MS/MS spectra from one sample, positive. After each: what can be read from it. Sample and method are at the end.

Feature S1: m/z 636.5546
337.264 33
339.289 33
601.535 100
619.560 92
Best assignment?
The ion is C39H74NO5+. Some main peaks are unassigned, so the spectrum may be mixed. Eluted at 22.3 min.

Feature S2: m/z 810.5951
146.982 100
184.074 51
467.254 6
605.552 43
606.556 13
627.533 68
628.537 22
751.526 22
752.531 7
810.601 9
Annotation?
Tentative composition C44H86NNaO8P+. This scan alone may not settle the call. Confidence 0.89. Eluted at 21.9 min.
Annotated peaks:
- 810.601 C44H86NNaO8P+ precursor
- 751.526 C41H77NaO8P+ (loss of C3H9N)
- 605.552 C39H73O4+
- 467.254 C23H41NaO6P+
- 146.982 C2H5NaO4P+

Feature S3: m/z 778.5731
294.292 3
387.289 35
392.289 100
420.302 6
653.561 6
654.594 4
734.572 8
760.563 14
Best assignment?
Tentative composition C45H81NO7P+. Eluted at 22.3 min.

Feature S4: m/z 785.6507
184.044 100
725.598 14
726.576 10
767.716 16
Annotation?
Likely the lipid SM 40:2;O2 (C45H89N2O6P, [M+H]+). Confidence 0.82. Eluted at 21.8 min.
Annotated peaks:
- 725.598 C42H82N2O5P+ (loss of C3H8O)

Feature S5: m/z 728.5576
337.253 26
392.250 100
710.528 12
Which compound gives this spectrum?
Tentatively the lipid PE 36:1 (C41H80NO8P, [M+H-H2O]+). Confidence 0.68. Eluted at 22.0 min.
Annotated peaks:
- 710.528 C41H75O7P+•
- 337.253 C24H33O+

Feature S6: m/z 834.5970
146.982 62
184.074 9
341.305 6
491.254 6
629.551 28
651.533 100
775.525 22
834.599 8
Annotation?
Tentative composition C46H86NNaO8P+. Class: Glycerophospholipids. Confidence 0.59. Eluted at 21.5 min.
Annotated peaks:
- 834.599 C46H86NNaO8P+ precursor
- 775.525 C43H77NaO8P+ (loss of C3H9N)
- 491.254 C25H41NaO6P+
- 341.305 C21H41O3+
- 146.982 C2H5NaO4P+

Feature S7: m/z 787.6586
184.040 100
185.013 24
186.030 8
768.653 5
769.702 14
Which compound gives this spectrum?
Tentative composition C45H90N2O6P+. The selected precursor is its M+2 isotope peak. Confidence 0.60. Eluted at 22.1 min.

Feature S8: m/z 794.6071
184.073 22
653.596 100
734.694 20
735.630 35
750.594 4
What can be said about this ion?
Tentative composition C46H85NO7P+. This scan alone may not settle the call. Eluted at 21.5 min.

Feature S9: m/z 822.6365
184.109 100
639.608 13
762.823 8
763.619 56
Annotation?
Tentative composition C48H89NO7P+. Confidence 0.59. Eluted at 21.6 min.
Annotated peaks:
- 639.608 C44H79O2+ (loss of C4H10NO5P)
- 184.109 C6H19NO3P+

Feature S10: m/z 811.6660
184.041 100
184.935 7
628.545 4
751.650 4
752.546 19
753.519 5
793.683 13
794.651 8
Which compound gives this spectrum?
Tentatively the lipid SM 40:0;O2 (C45H93N2O6P, [M+Na]+). This scan alone may not settle the call. Confidence 0.51. Eluted at 22.0 min.

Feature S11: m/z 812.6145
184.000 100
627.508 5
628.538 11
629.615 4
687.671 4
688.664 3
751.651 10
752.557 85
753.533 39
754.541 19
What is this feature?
The ion is C46H87NO8P+. This scan alone may not settle the call. Eluted at 21.8 min.

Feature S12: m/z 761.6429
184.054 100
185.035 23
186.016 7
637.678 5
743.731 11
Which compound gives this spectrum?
Tentative composition C43H88N2O6P+. The selected precursor is its M+2 isotope peak. Eluted at 22.1 min.

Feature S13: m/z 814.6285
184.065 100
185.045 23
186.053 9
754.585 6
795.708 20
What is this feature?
Tentative composition C46H89NO8P+. This scan alone may not settle the call. Confidence 0.52. Eluted at 22.0 min.
Annotated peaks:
- 186.053 C4H13NO5P+
- 185.045 C8H9O5+

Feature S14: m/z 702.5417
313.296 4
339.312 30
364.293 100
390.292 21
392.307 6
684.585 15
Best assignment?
Tentative composition C39H77NO7P+. This scan alone may not settle the call. Eluted at 21.6 min.

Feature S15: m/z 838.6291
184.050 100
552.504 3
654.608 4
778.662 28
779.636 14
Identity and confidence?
Tentative composition C48H89NO8P+. This scan alone may not settle the call. Confidence 0.71. Eluted at 22.1 min.

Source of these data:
Species: Homo sapiens
Acquired on: LTQ Velos ETD
Sample: method: LC-MS/MS lipidomics positive mode; material: blood plasma; clinical group: undiagnosed disease network participant (proband or relative)
Dataset: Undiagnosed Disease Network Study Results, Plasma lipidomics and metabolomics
